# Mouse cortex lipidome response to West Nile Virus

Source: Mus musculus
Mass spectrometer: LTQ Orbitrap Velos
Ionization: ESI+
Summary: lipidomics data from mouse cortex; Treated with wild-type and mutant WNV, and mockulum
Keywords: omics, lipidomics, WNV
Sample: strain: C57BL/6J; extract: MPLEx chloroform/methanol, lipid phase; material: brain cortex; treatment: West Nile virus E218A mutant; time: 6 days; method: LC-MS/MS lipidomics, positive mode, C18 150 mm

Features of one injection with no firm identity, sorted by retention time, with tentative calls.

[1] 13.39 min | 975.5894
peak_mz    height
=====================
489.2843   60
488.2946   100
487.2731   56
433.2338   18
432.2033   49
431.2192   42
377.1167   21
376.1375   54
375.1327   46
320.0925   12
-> Ion formula probably C58H87O8P2+. What was isolated is the M+2 isotope of that ion.

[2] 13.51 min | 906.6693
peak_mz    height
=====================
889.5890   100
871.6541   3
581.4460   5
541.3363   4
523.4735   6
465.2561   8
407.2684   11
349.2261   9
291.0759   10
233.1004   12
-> Ion formula C45H96NO16+; adduct and structure open. This scan alone may not settle the call. Some main peaks are unassigned, so the spectrum may be mixed.

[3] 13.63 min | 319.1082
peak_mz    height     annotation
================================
319.1095   36         C16H16FN2O4+ (precursor)
263.0467   100        C12H8FN2O4+
-> Ion formula probably C16H16FN2O4+. This scan alone may not settle the call.

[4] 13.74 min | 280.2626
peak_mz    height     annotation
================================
280.2632   100        C18H34NO+ (precursor)
263.2369   85         C18H31O+
245.2261   68         C18H29+
149.1323   11         C11H17+
147.1168   11         C11H15+
135.1167   12         C10H15+
133.1011   11         C10H13+
123.1167   14         C9H15+
109.1012   21         C8H13+
95.0855    22         C7H11+
-> A weak lead: FA 18:2 amide, C18H33NO, [M+H]+.

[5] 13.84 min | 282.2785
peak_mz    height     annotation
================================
282.2793   100        C18H36NO+ (precursor)
265.2531   25         C18H33O+
247.2425   25         C18H31+
149.1325   6          C11H17+
135.1169   7          C10H15+
128.1070   6          C7H14NO+
114.0914   6          C6H12NO+
111.1170   6          C8H15+
97.1013    7          C7H13+
95.0856    5          C7H11+
-> A weak lead: FA 18:1 amide, C18H35NO, [M+H]+.

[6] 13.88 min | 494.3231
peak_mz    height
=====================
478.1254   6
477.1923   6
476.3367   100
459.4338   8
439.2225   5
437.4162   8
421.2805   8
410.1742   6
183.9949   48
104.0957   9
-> Ion formula probably C24H49NO7P+.

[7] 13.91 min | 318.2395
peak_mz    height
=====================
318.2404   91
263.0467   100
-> Ion formula C18H33NNaO2+; adduct and structure open. This ion alone may not settle the call. Some main peaks are unassigned, so the spectrum may be mixed.

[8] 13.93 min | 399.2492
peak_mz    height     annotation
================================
327.2525   31
309.2418   16
299.1619   18         C12H28O6P+
273.2057   48         C15H29O4+
255.1951   52         C15H27O3+
209.1895   11         C14H25O+
199.0728   100        C6H16O5P+
143.0101   19         C2H8O5P+
101.0961   14         C6H13O+
98.9841    11         H4O4P+
-> [M+H]+ of C18H39O7P; probably Tri(butoxyethyl)phosphate, CCCCOCCOP(=O)(OCCOCCCC)OCCOCCCC or a near isomer.
Chance of each structure for C18H39O7P [M+H]+: Tri(butoxyethyl)phosphate, CCCCOCCOP(=O)(OCCOCCCC)OCCOCCCC 0.46; tris[2-(2-methylpropoxy)ethyl] phosphate, CC(C)COCCOP(=O)(OCCOCC(C)C)OCCOCC(C)C 0.05; something else 0.49

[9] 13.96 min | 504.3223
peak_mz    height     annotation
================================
487.2956   17         C29H44O4P+
431.2338   61         C25H36O4P+
375.1713   100        C21H28O4P+
319.1101   6          C17H20O4P+
-> Ion formula probably C29H47NO4P+.
Chance of each structure for C29H43O4P [M+NH4]+: CC(C)(C)c1cc2c(c(C(C)(C)C)c1)OP(=O)(O)Oc1c(cc(C(C)(C)C)cc1C(C)(C)C)C2 0.47; something else 0.53

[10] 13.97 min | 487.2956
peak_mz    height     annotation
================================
431.2340   13         C25H36O4P+
375.1714   100        C21H28O4P+
319.1091   21         C17H20O4P+
-> Tentatively CC(C)(C)c1cc2c(c(C(C)(C)C)c1)OP(=O)(O)Oc1c(cc(C(C)(C)C)cc1C(C)(C)C)C2 (C29H43O4P, [M+H]+).
Chance of each structure for C29H43O4P [M+H]+: CC(C)(C)c1cc2c(c(C(C)(C)C)c1)OP(=O)(O)Oc1c(cc(C(C)(C)C)cc1C(C)(C)C)C2 0.54; CC(C)(C)c1ccc2c(C(C)(C)C)c1Cc1c(C(C)(C)C)ccc(c1C(C)(C)C)OP(=O)(O)O2 0.04; COP1(=O)Oc2c(cc(C(C)(C)C)cc2C(C)(C)C)-c2cc(C(C)(C)C)cc(C(C)(C)C)c2O1 0.04; CC(C)(C)c1cc2c(c(C(C)(C)C)c1)Cc1c(cc(C(C)(C)C)cc1C(C)(C)C)OP(=O)(O)O2 0.04; something else 0.34

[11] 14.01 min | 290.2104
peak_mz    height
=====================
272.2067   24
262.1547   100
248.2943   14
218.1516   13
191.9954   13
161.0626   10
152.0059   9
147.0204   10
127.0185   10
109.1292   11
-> Ion formula probably C18H28NO2+. This scan alone may not settle the call. Some main peaks are unassigned, so the spectrum may be mixed.

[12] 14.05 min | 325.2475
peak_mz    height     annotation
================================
262.2165   53         C17H28NO+
149.1323   59         C11H17+
135.1166   52         C10H15+
121.1012   53         C9H13+
114.0913   100        C6H12NO+
109.1011   55         C8H13+
107.0854   50         C8H11+
100.0758   49         C5H10NO+
95.0855    87         C7H11+
93.0699    56         C7H9+
-> Ion formula probably C18H33N2O3+. This scan alone may not settle the call.

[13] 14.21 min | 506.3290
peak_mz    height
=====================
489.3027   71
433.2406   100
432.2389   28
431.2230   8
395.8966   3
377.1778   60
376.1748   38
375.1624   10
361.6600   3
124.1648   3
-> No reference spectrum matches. Ranked ion formulas (unconfirmed): C29H48NO4S+ (48% of fragment height). Mass differences fit NH3 to 489.3027.

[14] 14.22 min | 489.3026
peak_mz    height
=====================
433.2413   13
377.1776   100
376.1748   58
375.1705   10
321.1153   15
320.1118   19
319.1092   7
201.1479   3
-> Ion formula probably C29H44O4P+. What was isolated is the M+2 isotope of that ion.

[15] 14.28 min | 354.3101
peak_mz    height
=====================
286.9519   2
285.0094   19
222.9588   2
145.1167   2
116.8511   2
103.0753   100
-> Ion formula probably C23H41NNa+. This ion alone may not settle the call. Some main peaks are unassigned, so the spectrum may be mixed.

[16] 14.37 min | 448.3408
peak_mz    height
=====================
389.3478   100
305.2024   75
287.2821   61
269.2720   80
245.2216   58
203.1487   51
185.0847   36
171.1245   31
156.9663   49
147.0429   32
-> Ion formula probably C27H46NO4+.

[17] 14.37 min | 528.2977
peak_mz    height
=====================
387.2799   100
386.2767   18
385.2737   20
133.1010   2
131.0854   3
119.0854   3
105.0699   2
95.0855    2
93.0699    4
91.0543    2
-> Ion formula probably C27H45NO7P+. What was isolated is the M+2 isotope of that ion.

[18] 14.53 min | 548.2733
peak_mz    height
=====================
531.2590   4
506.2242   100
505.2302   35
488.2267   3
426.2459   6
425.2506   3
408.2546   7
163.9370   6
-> Ion formula C27H44NNaO7P+; adduct and structure open. This scan alone may not settle the call.

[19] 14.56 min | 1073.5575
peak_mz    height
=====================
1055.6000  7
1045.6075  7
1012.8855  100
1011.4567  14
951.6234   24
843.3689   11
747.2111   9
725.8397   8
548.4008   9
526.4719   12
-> Ion formula C54H88N2NaO14P2+; adduct and structure open. This ion alone may not settle the call. Some main peaks are unassigned, so the spectrum may be mixed.

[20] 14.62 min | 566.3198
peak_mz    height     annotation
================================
566.3209   18         C28H50NNaO7P+ (precursor)
507.2479   100        C25H41NaO7P+
383.2553   32
361.2731   19         C23H37O3+
146.9816   77         C2H5NaO4P+
104.1069   3
-> Probably LPC 20:4, C28H50NO7P, as [M+Na]+.

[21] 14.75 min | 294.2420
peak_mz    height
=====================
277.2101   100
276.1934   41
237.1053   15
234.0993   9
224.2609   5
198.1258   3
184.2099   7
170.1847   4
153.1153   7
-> Ion formula probably C18H32NO2+. Some main peaks are unassigned, so the spectrum may be mixed.

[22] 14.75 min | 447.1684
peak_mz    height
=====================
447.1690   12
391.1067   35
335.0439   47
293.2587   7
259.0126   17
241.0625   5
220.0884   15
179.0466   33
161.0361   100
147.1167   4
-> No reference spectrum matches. Ranked ion formulas (unconfirmed): C25H29NaO4P+ (93% of fragment height). Mass differences fit C4H8 to 391.1067.

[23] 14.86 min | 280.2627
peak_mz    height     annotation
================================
280.2633   100        C18H34NO+ (precursor)
263.2370   65         C18H31O+
245.2262   56         C18H29+
163.1480   9          C12H19+
149.1325   10         C11H17+
147.1169   9          C11H15+
123.1168   11         C9H15+
114.0913   9          C6H12NO+
109.1012   18         C8H13+
95.0856    19         C7H11+
-> C18H34NO+; most likely C18H33NO as [M+H]+. No structure assigned.

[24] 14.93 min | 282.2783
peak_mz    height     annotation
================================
282.2790   100        C18H36NO+ (precursor)
265.2524   33         C18H33O+
247.2419   37         C18H31+
149.1324   11         C11H17+
135.1168   13         C10H15+
128.1069   10         C7H14NO+
114.0913   12         C6H12NO+
111.1169   11         C8H15+
97.1012    17         C7H13+
95.0855    11         C7H11+
-> A weak lead: FA 18:1 amide, C18H35NO, [M+H]+.

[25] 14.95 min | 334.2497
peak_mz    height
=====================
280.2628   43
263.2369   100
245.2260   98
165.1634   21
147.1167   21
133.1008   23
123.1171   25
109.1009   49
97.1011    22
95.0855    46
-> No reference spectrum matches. No confident formula. By mass alone: 165.1634 C12H21+, 147.1167 C11H15+, 133.1008 C10H13+, 123.1171 C9H15+, 109.1009 C8H13+, 97.1011 C7H13+, 95.0855 C7H11+.

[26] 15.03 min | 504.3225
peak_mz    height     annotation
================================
487.2961   17         C29H44O4P+
431.2340   61         C25H36O4P+
375.1712   100        C21H28O4P+
363.2786   4
319.1087   4          C17H20O4P+
-> Ion formula probably C29H47NO4P+.
Chance of each structure for C29H43O4P [M+NH4]+: CC(C)(C)c1cc2c(c(C(C)(C)C)c1)OP(=O)(O)Oc1c(cc(C(C)(C)C)cc1C(C)(C)C)C2 0.47; something else 0.53

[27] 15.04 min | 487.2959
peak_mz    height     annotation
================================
431.2339   13         C25H36O4P+
375.1714   100        C21H28O4P+
319.1090   21         C17H20O4P+
-> Tentatively CC(C)(C)c1cc2c(c(C(C)(C)C)c1)OP(=O)(O)Oc1c(cc(C(C)(C)C)cc1C(C)(C)C)C2 (C29H43O4P, [M+H]+).
Chance of each structure for C29H43O4P [M+H]+: CC(C)(C)c1cc2c(c(C(C)(C)C)c1)OP(=O)(O)Oc1c(cc(C(C)(C)C)cc1C(C)(C)C)C2 0.54; CC(C)(C)c1ccc2c(C(C)(C)C)c1Cc1c(C(C)(C)C)ccc(c1C(C)(C)C)OP(=O)(O)O2 0.04; COP1(=O)Oc2c(cc(C(C)(C)C)cc2C(C)(C)C)-c2cc(C(C)(C)C)cc(C(C)(C)C)c2O1 0.04; CC(C)(C)c1cc2c(c(C(C)(C)C)c1)Cc1c(cc(C(C)(C)C)cc1C(C)(C)C)OP(=O)(O)O2 0.04; something else 0.34

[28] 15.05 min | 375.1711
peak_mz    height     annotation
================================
375.1717   54         C21H28O4P+ (precursor)
319.1092   100        C17H20O4P+
263.0466   49         C13H12O4P+
133.0647   2
-> Ion formula probably C21H28O4P+.

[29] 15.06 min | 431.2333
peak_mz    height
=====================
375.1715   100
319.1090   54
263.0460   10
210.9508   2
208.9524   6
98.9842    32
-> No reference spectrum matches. Ranked ion formulas (unconfirmed): C25H36O4P+ (84% of fragment height). Mass differences fit C4H8 to 375.1715.

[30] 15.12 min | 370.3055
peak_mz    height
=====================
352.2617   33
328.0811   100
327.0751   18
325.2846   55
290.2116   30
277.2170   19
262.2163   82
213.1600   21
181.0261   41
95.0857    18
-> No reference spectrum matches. No confident formula. Mass differences fit CH3NO to 325.2846. By mass alone: 95.0857 C7H11+.
